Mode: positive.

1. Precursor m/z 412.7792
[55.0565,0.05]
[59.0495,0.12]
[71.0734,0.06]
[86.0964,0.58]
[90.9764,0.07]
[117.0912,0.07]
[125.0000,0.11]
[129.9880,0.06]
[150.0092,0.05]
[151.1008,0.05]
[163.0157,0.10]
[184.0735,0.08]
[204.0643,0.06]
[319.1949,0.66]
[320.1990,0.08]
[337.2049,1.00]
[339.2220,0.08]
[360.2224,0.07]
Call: No confident formula. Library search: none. Retention time: 2.3 min.

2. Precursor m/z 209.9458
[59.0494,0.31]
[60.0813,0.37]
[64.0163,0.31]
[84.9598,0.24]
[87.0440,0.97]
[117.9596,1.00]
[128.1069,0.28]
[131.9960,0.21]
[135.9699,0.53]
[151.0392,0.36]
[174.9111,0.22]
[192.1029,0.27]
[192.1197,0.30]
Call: Reads as inorganic or metal-containing ion. A better scan would help confirm this. Retention time: 2.5 min.

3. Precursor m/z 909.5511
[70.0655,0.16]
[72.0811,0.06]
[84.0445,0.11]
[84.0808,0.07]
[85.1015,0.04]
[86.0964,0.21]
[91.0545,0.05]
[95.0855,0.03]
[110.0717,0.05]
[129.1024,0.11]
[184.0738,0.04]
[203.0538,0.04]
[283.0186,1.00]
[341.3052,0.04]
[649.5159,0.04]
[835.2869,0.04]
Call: No confident formula. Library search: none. Retention time: 2.2 min.
